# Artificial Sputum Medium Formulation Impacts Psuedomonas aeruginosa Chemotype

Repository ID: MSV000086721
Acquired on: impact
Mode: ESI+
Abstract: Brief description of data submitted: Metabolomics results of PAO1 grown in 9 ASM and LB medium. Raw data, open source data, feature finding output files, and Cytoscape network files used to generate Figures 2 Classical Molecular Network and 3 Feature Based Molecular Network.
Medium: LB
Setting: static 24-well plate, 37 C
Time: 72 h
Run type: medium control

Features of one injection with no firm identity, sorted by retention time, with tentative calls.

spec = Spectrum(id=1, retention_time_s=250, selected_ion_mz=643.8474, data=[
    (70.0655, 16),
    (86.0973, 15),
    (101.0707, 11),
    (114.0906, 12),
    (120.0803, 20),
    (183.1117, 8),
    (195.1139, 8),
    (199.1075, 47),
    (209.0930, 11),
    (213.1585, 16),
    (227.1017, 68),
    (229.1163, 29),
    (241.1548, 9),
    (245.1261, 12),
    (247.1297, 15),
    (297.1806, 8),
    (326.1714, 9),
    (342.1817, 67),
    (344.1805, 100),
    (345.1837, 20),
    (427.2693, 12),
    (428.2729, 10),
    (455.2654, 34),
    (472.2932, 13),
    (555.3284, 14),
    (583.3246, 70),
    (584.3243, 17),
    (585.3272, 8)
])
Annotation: Fragments with one fitting formula: 120.0803 C8H10N+, 101.0707 C4H9N2O+, 70.0655 C4H8N+. Commonly read as 120.0803 (phenylalanine immonium), 70.0655 (proline immonium), though other structures fit.

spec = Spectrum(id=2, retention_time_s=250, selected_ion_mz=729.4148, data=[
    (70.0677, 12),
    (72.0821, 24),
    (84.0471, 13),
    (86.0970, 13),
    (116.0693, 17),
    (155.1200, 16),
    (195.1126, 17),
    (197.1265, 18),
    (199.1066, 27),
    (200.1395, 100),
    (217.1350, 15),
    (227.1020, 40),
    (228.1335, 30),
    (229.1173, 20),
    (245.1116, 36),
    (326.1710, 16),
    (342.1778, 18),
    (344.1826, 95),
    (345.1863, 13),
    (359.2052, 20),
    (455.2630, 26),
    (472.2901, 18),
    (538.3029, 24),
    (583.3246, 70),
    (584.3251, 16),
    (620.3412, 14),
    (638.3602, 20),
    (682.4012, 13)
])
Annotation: Fragments with one fitting formula: 86.0970 C5H12N+.

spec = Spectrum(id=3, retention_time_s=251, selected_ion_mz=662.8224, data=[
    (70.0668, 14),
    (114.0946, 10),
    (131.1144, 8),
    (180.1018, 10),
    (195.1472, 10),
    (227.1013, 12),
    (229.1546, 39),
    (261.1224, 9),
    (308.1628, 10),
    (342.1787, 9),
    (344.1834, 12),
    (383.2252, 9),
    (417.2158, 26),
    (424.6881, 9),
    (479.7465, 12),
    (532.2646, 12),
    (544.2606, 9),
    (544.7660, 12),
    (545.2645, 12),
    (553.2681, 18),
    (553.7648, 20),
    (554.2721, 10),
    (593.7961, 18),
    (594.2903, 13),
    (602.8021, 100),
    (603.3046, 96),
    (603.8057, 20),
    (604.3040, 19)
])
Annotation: Precursor loses C2H4O2 to 602.8021.

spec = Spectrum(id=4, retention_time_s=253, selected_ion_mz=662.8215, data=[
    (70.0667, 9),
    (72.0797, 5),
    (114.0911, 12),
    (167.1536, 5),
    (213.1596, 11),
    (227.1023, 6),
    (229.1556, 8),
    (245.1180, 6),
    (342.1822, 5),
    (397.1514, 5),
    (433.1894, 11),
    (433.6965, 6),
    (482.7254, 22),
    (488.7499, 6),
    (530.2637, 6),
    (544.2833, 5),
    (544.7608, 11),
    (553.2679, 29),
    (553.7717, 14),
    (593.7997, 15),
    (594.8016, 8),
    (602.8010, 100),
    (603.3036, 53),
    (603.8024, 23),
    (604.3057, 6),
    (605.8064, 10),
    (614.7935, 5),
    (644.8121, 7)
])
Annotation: Precursor loses C2H4O2 to 602.8010. Fragments with one fitting formula: 167.1536 C10H19N2+, 114.0911 C6H12NO+.

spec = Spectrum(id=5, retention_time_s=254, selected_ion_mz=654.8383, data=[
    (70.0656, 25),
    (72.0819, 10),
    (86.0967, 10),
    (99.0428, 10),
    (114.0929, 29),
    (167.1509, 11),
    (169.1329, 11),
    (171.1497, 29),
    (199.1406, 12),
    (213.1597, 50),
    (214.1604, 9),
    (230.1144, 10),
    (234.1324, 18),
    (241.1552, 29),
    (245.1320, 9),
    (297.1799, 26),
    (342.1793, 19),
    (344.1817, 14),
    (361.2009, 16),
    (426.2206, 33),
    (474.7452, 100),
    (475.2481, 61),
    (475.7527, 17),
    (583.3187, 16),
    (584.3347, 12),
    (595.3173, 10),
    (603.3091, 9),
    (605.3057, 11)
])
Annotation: Fragments with one fitting formula: 171.1497 C9H19N2O+, 86.0967 C5H12N+, 70.0656 C4H8N+. Commonly read as 70.0656 (proline immonium), though other structures fit.

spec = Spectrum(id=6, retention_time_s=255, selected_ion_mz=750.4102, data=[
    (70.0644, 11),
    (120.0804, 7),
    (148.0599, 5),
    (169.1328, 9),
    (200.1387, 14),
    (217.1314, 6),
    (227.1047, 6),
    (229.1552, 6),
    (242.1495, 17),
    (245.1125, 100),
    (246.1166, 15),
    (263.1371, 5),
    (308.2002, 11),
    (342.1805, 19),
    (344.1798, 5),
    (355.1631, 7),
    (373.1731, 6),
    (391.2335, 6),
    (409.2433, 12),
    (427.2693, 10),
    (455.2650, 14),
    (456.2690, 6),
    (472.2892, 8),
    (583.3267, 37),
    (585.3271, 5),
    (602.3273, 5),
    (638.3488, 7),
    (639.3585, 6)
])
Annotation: Fragments with one fitting formula: 120.0804 C8H10N+, 70.0644 C4H8N+.

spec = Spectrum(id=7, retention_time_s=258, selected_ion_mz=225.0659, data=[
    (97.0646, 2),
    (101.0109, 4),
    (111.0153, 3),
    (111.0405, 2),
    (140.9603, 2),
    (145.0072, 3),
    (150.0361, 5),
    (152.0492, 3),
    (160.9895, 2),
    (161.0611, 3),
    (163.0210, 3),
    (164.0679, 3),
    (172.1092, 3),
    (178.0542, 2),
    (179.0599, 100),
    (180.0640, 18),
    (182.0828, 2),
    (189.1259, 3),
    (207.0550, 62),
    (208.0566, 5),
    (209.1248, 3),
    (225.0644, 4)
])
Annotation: Likely phenazine-1-carboxylic acid, O=C(O)c1cccc2nc3ccccc3nc12 (C13H8N2O2, [M+H]+). This scan alone may not settle the call. Confidence 0.86.
Possible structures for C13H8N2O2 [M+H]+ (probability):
phenazine-1-carboxylic acid, O=C(O)c1cccc2nc3ccccc3nc12 (0.86)
other (0.14)
Peak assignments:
179.0599 C12H7N2+ loss of CH2O2
207.0550 C13H7N2O+ loss of H2O
225.0644 C13H9N2O2+ (precursor)

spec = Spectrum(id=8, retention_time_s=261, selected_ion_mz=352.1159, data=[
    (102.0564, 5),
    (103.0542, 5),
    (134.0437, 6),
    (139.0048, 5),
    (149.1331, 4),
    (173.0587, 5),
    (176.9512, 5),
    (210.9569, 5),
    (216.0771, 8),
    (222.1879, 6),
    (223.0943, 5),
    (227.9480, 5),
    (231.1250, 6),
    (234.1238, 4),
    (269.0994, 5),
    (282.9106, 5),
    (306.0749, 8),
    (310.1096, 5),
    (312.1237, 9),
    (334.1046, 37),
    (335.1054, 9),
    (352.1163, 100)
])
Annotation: Ion formula probably C18H19NNaO5+. This scan alone may not settle the call. Confidence 0.73.
Peak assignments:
103.0542 C8H7+
134.0437 C4H8NO4+
173.0587 C11H9O2+
216.0771 C13H12O3+•
231.1250 C14H17NO2+•
234.1238 C14H18O3+•
312.1237 C18H18NO4+ loss of HNaO
334.1046 C18H17NNaO4+ loss of H2O
352.1163 C18H19NNaO5+ (precursor)

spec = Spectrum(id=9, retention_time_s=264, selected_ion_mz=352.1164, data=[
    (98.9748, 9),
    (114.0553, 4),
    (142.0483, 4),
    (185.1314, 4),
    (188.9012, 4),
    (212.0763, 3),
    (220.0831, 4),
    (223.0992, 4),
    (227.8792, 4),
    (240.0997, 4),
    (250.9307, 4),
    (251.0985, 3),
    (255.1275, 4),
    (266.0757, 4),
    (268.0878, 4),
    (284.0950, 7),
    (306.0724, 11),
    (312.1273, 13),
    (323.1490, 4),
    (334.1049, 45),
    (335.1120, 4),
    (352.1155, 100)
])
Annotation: Fragments with one fitting formula: 114.0553 C5H8NO2+. Candidate ion formulas, none certain: C12H22N3O7S+ (43% of fragment height).

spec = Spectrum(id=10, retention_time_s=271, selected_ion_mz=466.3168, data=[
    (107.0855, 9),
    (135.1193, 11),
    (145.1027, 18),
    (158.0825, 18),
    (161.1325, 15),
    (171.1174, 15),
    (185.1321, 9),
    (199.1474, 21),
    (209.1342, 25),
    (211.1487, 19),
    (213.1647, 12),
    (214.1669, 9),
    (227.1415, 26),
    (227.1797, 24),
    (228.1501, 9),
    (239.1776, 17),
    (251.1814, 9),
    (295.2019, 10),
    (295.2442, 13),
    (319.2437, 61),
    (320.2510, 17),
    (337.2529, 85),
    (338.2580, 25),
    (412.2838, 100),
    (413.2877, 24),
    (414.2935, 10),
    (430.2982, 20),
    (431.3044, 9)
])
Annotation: [M+H]+ of C26H43NO6: glycocholic acid, CC(CCC(=O)NCC(=O)O)C1CCC2C3C(O)CC4CC(O)CCC4(C)C3CC(O)C12C, or an isomer much like it. Class: Steroids and steroid derivatives. This scan alone may not settle the call. Confidence 0.91.
Possible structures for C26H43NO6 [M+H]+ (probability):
glycocholic acid, CC(CCC(=O)NCC(=O)O)C1CCC2C3C(O)CC4CC(O)CCC4(C)C3CC(O)C12C (0.43)
CC(CCC(=O)NCC(=O)O)C1CCC2C3(O)CCC4CC(O)CCC4(C)C3CC(O)C12C (0.07)
CC(CCC(=O)NCC(=O)O)C1CCC2C3CC(O)C4CC(O)CCC4(C)C3CC(O)C12C (0.03)
glycohyocholic acid, CC(CCC(=O)NCC(=O)O)C1CCC2C3C(O)C(O)C4CC(O)CCC4(C)C3CCC12C (0.03)
other (0.44)
Peak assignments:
107.0855 C8H11+
161.1325 C12H17+
171.1174 C13H15+
185.1321 C14H17+
199.1474 C15H19+
211.1487 C16H19+
227.1797 C17H23+
320.2510 C24H32+•
337.2529 C24H33O+
412.2838 C26H38NO3+ loss of 3 H2O

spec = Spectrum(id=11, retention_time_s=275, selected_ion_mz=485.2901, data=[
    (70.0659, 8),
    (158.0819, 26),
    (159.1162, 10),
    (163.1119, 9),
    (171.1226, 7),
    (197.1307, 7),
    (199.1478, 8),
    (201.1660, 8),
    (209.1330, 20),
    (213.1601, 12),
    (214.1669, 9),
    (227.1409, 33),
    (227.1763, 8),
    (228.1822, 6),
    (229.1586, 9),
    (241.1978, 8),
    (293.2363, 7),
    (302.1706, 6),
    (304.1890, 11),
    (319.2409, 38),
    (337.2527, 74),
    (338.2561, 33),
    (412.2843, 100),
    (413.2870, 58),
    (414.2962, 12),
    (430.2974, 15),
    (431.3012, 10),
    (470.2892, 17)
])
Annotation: Fragments with one fitting formula: 163.1119 C11H15O+, 159.1162 C12H15+.

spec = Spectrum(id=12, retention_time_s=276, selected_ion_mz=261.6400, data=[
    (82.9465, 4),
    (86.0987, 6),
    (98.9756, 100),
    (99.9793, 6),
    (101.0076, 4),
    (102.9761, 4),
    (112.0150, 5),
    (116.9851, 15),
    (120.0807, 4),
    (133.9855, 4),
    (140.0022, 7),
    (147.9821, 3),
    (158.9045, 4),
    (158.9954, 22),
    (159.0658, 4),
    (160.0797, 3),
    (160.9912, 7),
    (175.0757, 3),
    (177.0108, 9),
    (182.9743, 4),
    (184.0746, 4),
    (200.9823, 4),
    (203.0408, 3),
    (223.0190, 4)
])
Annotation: Likely inorganic or metal-containing ion. Confidence 0.80.

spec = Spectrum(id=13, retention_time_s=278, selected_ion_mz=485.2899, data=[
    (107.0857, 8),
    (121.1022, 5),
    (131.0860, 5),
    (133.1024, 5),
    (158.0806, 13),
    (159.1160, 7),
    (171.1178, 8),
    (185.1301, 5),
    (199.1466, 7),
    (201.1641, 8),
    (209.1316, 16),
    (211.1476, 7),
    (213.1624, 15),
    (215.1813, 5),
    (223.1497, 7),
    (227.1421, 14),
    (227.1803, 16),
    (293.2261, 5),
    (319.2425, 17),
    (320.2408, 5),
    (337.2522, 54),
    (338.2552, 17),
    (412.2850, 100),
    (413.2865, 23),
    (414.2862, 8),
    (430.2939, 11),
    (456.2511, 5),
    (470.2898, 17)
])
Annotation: Fragments with one fitting formula: 159.1160 C12H15+, 107.0857 C8H11+.

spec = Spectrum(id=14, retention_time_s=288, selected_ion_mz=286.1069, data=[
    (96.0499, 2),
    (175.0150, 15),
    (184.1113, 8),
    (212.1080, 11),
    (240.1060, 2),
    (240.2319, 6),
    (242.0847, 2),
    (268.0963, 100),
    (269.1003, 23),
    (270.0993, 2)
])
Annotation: Likely formula C16H15NO4 ([M+H]+, ion C16H16NO4+). This scan alone may not settle the call. Confidence 0.80.
Possible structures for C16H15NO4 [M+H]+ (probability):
Coumarin 343, O=C(O)c1cc2cc3c4c(c2oc1=O)CCCN4CCC3 (0.33)
other (0.67)
Peak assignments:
184.1113 C13H14N+
268.0963 C16H14NO3+ loss of H2O

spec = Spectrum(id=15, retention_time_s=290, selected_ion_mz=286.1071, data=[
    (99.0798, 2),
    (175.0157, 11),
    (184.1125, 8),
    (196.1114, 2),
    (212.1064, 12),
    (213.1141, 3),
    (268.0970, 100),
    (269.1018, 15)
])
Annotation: Likely Coumarin 343, O=C(O)c1cc2cc3c4c(c2oc1=O)CCCN4CCC3 (C16H15NO4, [M+H]+). Class: Coumarins and derivatives. Confidence 0.82.
Possible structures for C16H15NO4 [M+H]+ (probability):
Coumarin 343, O=C(O)c1cc2cc3c4c(c2oc1=O)CCCN4CCC3 (0.82)
other (0.18)
Peak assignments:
184.1125 C13H14N+
212.1064 C14H14NO+ loss of C2H2O3
268.0970 C16H14NO3+ loss of H2O

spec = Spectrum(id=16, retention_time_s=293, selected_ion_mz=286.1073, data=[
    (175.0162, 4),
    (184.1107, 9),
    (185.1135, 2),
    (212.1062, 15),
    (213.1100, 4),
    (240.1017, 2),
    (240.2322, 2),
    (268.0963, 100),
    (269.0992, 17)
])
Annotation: Likely Coumarin 343, O=C(O)c1cc2cc3c4c(c2oc1=O)CCCN4CCC3 (C16H15NO4, [M+H]+). Class: Coumarins and derivatives. Confidence 0.82.
Possible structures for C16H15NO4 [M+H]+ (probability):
Coumarin 343, O=C(O)c1cc2cc3c4c(c2oc1=O)CCCN4CCC3 (0.82)
other (0.18)
Peak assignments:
212.1062 C14H14NO+ loss of C2H2O3
268.0963 C16H14NO3+ loss of H2O

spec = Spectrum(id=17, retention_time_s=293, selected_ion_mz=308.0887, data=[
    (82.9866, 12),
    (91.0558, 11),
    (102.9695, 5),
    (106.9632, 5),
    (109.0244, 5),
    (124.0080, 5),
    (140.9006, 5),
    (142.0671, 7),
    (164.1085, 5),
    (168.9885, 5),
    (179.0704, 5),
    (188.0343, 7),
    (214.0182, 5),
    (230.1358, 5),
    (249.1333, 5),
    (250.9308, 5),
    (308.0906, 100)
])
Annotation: The ion is C16H15NNaO4+. Another ion of the same compound would help confirm this.

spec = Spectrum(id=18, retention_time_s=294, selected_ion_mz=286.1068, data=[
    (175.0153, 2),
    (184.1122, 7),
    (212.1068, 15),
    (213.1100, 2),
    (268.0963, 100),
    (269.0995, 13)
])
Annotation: Likely Coumarin 343, O=C(O)c1cc2cc3c4c(c2oc1=O)CCCN4CCC3 (C16H15NO4, [M+H]+). Class: Coumarins and derivatives. Confidence 0.82.
Possible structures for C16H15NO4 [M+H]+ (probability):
Coumarin 343, O=C(O)c1cc2cc3c4c(c2oc1=O)CCCN4CCC3 (0.82)
other (0.18)
Peak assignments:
184.1122 C13H14N+
212.1068 C14H14NO+ loss of C2H2O3
268.0963 C16H14NO3+ loss of H2O

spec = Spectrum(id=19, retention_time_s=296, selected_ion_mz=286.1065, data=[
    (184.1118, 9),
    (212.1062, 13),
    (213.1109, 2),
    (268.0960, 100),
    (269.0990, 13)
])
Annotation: Likely Coumarin 343, O=C(O)c1cc2cc3c4c(c2oc1=O)CCCN4CCC3 (C16H15NO4, [M+H]+). Confidence 0.82.
Possible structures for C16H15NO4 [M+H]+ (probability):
Coumarin 343, O=C(O)c1cc2cc3c4c(c2oc1=O)CCCN4CCC3 (0.82)
other (0.18)
Peak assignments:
184.1118 C13H14N+
212.1062 C14H14NO+ loss of C2H2O3
268.0960 C16H14NO3+ loss of H2O
